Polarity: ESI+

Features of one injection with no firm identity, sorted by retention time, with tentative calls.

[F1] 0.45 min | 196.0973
> 55.0547 23.2 (C4H7+)
> 70.0654 7.1 (C4H8N+)
> 81.0336 33.9 (C5H5O+)
> 83.0493 9.1 (C5H7O+)
> 96.0444 89.0 (C5H6NO+)
> 101.0598 52.1 (C5H9O2+ (C5H5NO lost))
> 110.0602 7.7 (C6H8NO+ (C4H6O2 lost))
> 150.0915 7.6 (C9H12NO+ (CH2O2 lost))
> 178.0865 13.7 (C10H12NO2+ (H2O lost))
> 196.0973 100.0 (C10H14NO3+ precursor)
C10H14NO3+; most likely C10H13NO3 as [M+H]+. No structure assigned.

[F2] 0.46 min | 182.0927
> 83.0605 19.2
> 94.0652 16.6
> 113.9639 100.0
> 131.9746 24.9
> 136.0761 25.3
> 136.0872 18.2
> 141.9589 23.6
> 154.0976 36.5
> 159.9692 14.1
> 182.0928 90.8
Ion formula probably C8H12N3O2+. The call may need more than this one scan.

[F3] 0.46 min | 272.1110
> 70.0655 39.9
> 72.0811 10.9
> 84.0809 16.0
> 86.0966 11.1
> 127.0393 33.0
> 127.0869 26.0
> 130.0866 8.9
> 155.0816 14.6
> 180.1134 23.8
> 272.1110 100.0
Low-mass fragments fit 155.0816 C7H11N2O2+, 130.0866 C6H12NO2+, 127.0869 C6H11N2O+, 86.0966 C5H12N+, 84.0809 C5H10N+, 72.0811 C4H10N+, 70.0655 C4H8N+.

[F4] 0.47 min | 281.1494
> 55.0547 30.6 (C4H7+)
> 74.0603 12.5 (C3H8NO+)
> 81.0336 11.1 (C5H5O+)
> 101.0598 58.1 (C5H9O2+)
> 120.0810 55.2 (C8H10N+)
> 135.0919 11.4 (C8H11N2+)
> 136.0621 100.0
> 163.0866 25.6 (C9H11N2O+)
> 181.0974 30.0 (C9H13N2O2+)
> 281.1494 96.4 (C14H21N2O4+ precursor)
Ion formula C14H21N2O4+; adduct and structure open. Another ion of the same compound would help confirm this.

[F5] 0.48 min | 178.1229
> 81.0336 1.6 (C5H5O+ (C6H11N lost))
> 84.0809 1.2 (C5H10N+ (C6H6O lost))
> 107.0730 1.5 (C7H9N+•)
> 108.0809 1.3 (C7H10N+ (C4H6O lost))
> 118.0323 1.3
> 120.0810 1.5 (C8H10N+ (C3H6O lost))
> 121.0650 7.4 (C8H9O+ (C3H7N lost))
> 121.0888 4.9 (C8H11N+•)
> 150.9512 1.7
> 178.1229 100.0 (C11H16NO+ precursor)
Ion formula probably C11H16NO+.

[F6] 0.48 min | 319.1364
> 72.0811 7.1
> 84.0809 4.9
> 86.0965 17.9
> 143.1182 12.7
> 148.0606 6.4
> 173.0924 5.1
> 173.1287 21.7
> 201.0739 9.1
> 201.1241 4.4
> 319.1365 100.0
Low-mass fragments fit 173.1287 C8H17N2O2+, 173.0924 C7H13N2O3+, 148.0606 C5H10NO4+, 143.1182 C7H15N2O+, 86.0965 C5H12N+, 84.0809 C5H10N+, 72.0811 C4H10N+. Ranked ion formulas (unconfirmed): C10H19N6O6+ 0.11.

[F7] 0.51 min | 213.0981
> 70.0655 26.2 (C4H8N+)
> 72.0811 26.8 (C4H10N+)
> 116.0708 48.0 (C5H10NO2+ (C3H3N3O lost))
> 170.0800 35.8 (C6H10N4O2+•)
> 177.1025 66.5
> 182.0928 15.4
> 185.1037 100.0 (C7H13N4O2+ (CO lost))
> 195.1133 98.7
> 196.0974 37.0
> 198.0766 15.1
Ion formula probably C8H13N4O3+.
Possible structures for C8H12N4O3 [M+H]+ (probability): CN(C=O)c1c(N)n(C)c(=O)n(C)c1=O 0.39 | none of these 0.61

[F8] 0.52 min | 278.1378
> 70.0654 28.8 (C4H8N+)
> 72.0810 6.5 (C4H10N+)
> 81.0337 10.6 (C5H5O+)
> 84.0809 6.8 (C5H10N+)
> 101.0598 6.1 (C5H9O2+)
> 232.0830 7.5
> 260.0777 6.9
> 260.1279 6.6 (C15H18NO3+ (H2O lost))
> 260.1490 6.1
> 278.1385 100.0 (C15H20NO4+ precursor)
Ion formula probably C15H20NO4+. A better scan would help confirm this.

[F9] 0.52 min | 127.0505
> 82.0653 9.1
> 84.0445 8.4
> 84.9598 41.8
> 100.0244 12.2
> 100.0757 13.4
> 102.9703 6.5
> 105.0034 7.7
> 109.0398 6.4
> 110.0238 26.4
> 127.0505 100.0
[M+H]+ of C5H6N2O2, probably Thymine, Cc1cnc(O)nc1O.

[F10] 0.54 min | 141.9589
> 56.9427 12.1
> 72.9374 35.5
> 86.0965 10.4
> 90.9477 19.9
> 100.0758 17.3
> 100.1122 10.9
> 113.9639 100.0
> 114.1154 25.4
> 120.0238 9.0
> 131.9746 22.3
Reads as inorganic or metal-containing ion.

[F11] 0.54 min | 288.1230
> 86.0965 10.0 (C5H12N+)
> 126.0916 6.0 (C7H12NO+)
> 143.1182 4.9
> 144.1022 15.6
> 154.0865 7.0 (C8H12NO2+)
> 173.1288 11.8
> 214.0866 10.1 (C13H12NO2+ (C3H6O2 lost))
> 229.1098 24.1 (C14H15NO2+•)
> 273.0996 5.8 (C15H15NO4+•)
> 288.1231 100.0 (C16H18NO4+ precursor)
Ion formula probably C16H18NO4+.

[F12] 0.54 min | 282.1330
> 55.0548 9.6 (C4H7+)
> 100.0758 12.3 (C5H10NO+)
> 101.0598 48.4 (C5H9O2+)
> 118.0864 100.0 (C5H12NO2+)
> 119.0898 5.6
> 123.0443 49.2 (C7H7O2+)
> 136.0622 12.4
> 165.0549 28.3 (C9H9O3+)
> 181.0974 6.5
> 282.1314 8.2 (C14H20NO5+ precursor)
Ion formula probably C14H20NO5+.
Possible structures for C14H19NO5 [M+H]+ (probability): CC(C)C(NC(=O)CCc1ccc(O)c(O)c1)C(=O)O (in silico) 0.11 | none of these 0.89

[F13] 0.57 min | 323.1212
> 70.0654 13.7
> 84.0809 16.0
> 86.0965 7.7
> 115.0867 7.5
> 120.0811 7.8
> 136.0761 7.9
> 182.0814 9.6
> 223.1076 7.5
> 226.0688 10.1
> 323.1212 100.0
Low-mass fragments fit 136.0761 C8H10NO+, 120.0811 C8H10N+, 115.0867 C5H11N2O+, 86.0965 C5H12N+, 84.0809 C5H10N+, 70.0654 C4H8N+.

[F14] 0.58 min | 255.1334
> 84.0809 12.5 (C5H10N+)
> 101.0598 13.6 (C5H9O2+)
> 126.0553 11.9 (C6H8NO2+)
> 192.0659 17.1 (C10H10NO3+ (C2H9NO lost))
> 237.1233 14.3 (C12H17N2O3+ (H2O lost))
> 237.1597 35.6
> 238.0710 14.7
> 238.1184 14.1
> 239.1388 13.3
> 255.1334 100.0 (C12H19N2O4+ precursor)
Ion formula probably C12H19N2O4+. A better scan would help confirm this.

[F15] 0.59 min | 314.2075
> 70.0654 50.1 (C4H8N+)
> 118.0865 33.3 (C5H12NO2+)
> 137.0600 38.0 (C8H9O2+)
> 147.0443 29.1 (C9H7O2+)
> 171.1130 20.4 (C8H15N2O2+)
> 179.0705 31.4
> 185.1288 69.0 (C9H17N2O2+)
> 187.1444 26.0 (C9H19N2O2+)
> 203.1031 35.9 (C8H15N2O4+)
> 314.2075 100.0 (C15H28N3O4+ precursor)
Ion formula probably C15H28N3O4+. Another ion of the same compound would help confirm this.

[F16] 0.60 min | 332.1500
> 70.0655 18.3 (C4H8N+)
> 72.0811 18.0 (C4H10N+)
> 84.0809 39.6 (C5H10N+)
> 86.0965 100.0 (C5H12N+)
> 90.0550 28.6 (C3H8NO2+)
> 125.0236 21.3 (C6H5O3+)
> 185.1652 18.3
> 197.1291 34.0
> 215.1392 33.2
> 332.1491 73.7 (C18H22NO5+ precursor)
C18H22NO5+; most likely C18H21NO5 as [M+H]+. No structure assigned. A better scan would help confirm this.

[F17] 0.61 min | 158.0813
> 55.9349 22.6
> 70.0654 100.0 (C4H8N+ (C3H4O3 lost))
> 100.0757 97.3 (C5H10NO+ (C2H2O2 lost))
> 106.9921 40.7
> 112.0758 83.9 (C6H10NO+ (CH2O2 lost))
> 113.9639 66.1
> 116.0708 29.2 (C5H10NO2+ (C2H2O lost))
> 125.0028 42.2
> 128.9510 39.2
> 140.0709 31.0 (C7H10NO2+ (H2O lost))
C7H12NO3+; most likely C7H11NO3 as [M+H]+. No structure assigned.
Possible structures for C7H11NO3 [M+H]+ (probability): N-acetylproline, CC(=O)N1CCCC1C(=O)O 0.14 | none of these 0.86

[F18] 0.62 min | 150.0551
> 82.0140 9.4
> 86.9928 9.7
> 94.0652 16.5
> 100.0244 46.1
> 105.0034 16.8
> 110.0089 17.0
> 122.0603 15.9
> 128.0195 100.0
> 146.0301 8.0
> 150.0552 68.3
Ion formula C8H8NO2+; adduct and structure open. A better scan would help confirm this. Much of the strong signal is not assigned to this ion.

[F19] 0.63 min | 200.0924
> 84.0445 15.1 (C4H6NO+)
> 126.0917 14.2 (C7H12NO+ (C2H2O3 lost))
> 128.9510 18.1
> 131.9746 12.3
> 138.0917 52.1 (C8H12NO+ (CH2O3 lost))
> 154.0864 100.0 (C8H12NO2+ (CH2O2 lost))
> 166.0864 39.9
> 182.0815 23.9 (C9H12NO3+ (H2O lost))
> 184.0972 25.9
> 200.0924 27.2 (C9H14NO4+ precursor)
Ion formula probably C9H14NO4+. A better scan would help confirm this.

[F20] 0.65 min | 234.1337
> 72.0811 8.2 (C4H10N+)
> 74.0603 100.0 (C3H8NO+)
> 86.0966 18.3 (C5H12N+)
> 100.0758 41.0 (C5H10NO+)
> 132.1022 21.8 (C6H14NO2+)
> 146.0273 38.7
> 187.1444 12.9
> 192.0329 31.8
> 216.1230 10.3 (C10H18NO4+ (H2O lost))
> 217.0976 19.8
C10H20NO5+; most likely C10H19NO5 as [M+H]+. No structure assigned.

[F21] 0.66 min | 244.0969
> 72.0811 2.8
> 86.0965 3.9
> 100.0757 2.7
> 108.0445 6.4 (C6H6NO+)
> 122.0603 4.9 (C7H8NO+)
> 123.0443 11.9 (C7H7O2+)
> 126.0553 5.4 (C6H8NO2+)
> 170.0561 3.5
> 226.1074 4.9
> 244.0970 100.0 (C14H14NO3+ precursor)
C14H14NO3+; most likely C14H13NO3 as [M+H]+. No structure assigned.

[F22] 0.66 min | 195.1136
> 55.0547 5.8 (C4H7+)
> 89.0598 5.6
> 95.0605 9.2 (C5H7N2+)
> 96.0445 12.9 (C5H6NO+ (C5H9NO lost))
> 97.0761 8.8 (C5H9N2+ (C5H6O2 lost))
> 101.0598 9.2 (C5H9O2+ (C5H6N2 lost))
> 133.0763 14.5 (C8H9N2+ (C2H6O2 lost))
> 150.0552 42.0 (C8H8NO2+ (C2H7N lost))
> 177.1025 5.9 (C10H13N2O+ (H2O lost))
> 195.1134 100.0 (C10H15N2O2+ precursor)
Ion formula probably C10H15N2O2+.

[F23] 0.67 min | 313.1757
> 70.0655 8.4 (C4H8N+)
> 84.0810 4.9 (C5H10N+)
> 95.0605 5.1 (C5H7N2+)
> 101.0597 6.2 (C5H9O2+)
> 163.1231 7.7 (C10H15N2+)
> 195.1135 13.4 (C10H15N2O2+)
> 213.1237 5.7 (C10H17N2O3+)
> 222.1714 7.0
> 253.1550 4.0 (C13H21N2O3+ (C2H4O2 lost))
> 313.1760 100.0 (C15H25N2O5+ precursor)
C15H25N2O5+; most likely C15H24N2O5 as [M+H]+. No structure assigned.
Possible structures for C15H24N2O5 [M+H]+ (probability): CC(C)(C)OC(=O)N1CCCC1C(=O)N1CCCC1C(=O)O 0.15 | none of these 0.85

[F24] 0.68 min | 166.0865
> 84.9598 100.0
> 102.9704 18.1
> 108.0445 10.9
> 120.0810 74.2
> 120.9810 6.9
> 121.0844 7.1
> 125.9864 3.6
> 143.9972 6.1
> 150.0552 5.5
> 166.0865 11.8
[M+H]+ of C9H11NO2, probably Phenylalanine, NC(Cc1ccccc1)C(=O)O. Much of the strong signal is not assigned to this ion.

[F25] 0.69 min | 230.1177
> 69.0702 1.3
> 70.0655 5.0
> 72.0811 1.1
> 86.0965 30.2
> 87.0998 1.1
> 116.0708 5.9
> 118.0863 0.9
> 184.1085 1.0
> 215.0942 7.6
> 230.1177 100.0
Ion formula C14H16NO2+; adduct and structure open.

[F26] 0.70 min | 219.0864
> 60.0449 4.6
> 86.0965 3.9
> 90.0550 28.4
> 116.0345 4.4
> 119.0606 8.2
> 127.0393 100.0 (C6H7O3+ (C3H8O3 lost))
> 128.0426 6.6
> 145.0499 29.8 (C6H9O4+ (C3H6O2 lost))
> 184.0973 7.7
> 202.1078 10.9
Ion formula probably C9H15O6+.

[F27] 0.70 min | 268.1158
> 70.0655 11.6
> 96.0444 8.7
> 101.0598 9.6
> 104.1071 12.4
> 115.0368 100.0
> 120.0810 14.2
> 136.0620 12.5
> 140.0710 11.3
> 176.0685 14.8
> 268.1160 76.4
Low-mass fragments fit 140.0710 C7H10NO2+, 136.0620 C5H6N5+, 104.1071 C5H14NO+, 101.0598 C5H9O2+, 96.0444 C5H6NO+, 70.0655 C4H8N+. Ranked ion formulas (unconfirmed): C11H19NNaO5+ 0.24.

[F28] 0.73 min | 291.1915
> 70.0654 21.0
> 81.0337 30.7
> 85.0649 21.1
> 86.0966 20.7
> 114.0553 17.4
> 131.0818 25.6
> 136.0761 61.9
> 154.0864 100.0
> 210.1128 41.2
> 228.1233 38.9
Ranked ion formulas (unconfirmed): C13H27N2O5+ 0.52. Top candidate: [M+H]+ of C13H26N2O5. Assuming C13H27N2O5+: fragments: 228.1233 C11H18NO4+, 210.1128 C11H16NO3+, 154.0864 C8H12NO2+, 136.0761 C8H10NO+, 131.0818 C5H11N2O2+, 114.0553 C5H8NO2+, 86.0966 C5H12N+, 85.0649 C5H9O+, 81.0337 C5H5O+, 70.0654 C4H8N+.

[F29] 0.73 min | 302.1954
> 72.0812 9.4 (C4H10N+)
> 86.0965 22.7 (C5H12N+)
> 102.0914 100.0 (C5H12NO+)
> 123.1170 25.7 (C9H15+)
> 158.0813 9.8 (C7H12NO3+)
> 158.1176 28.8 (C8H16NO2+)
> 159.1130 9.8
> 185.1654 11.7
> 186.0765 11.0 (C8H12NO4+)
> 302.1962 67.8 (C15H28NO5+ precursor)
C15H28NO5+; most likely C15H27NO5 as [M+H]+. No structure assigned. A better scan would help confirm this.
Possible structures for C15H27NO5 [M+H]+ (probability): CC1(C)CC(OC(=O)CCC(=O)O)CC(C)(C)N1CCO 0.46 | CC1(C)CC(O)CC(C)(C)N1CCOC(=O)CCC(=O)O 0.03 | CCON1C(C)(C)CC(OC(=O)CCC(=O)O)CC1(C)C 0.03 | none of these 0.48

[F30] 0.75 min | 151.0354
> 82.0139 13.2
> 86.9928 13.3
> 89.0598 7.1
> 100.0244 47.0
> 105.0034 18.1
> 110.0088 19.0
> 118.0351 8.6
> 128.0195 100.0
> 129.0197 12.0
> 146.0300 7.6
Probably not a sample metabolite as such: magnesium adduct ion, MgC5H7N2O2+.
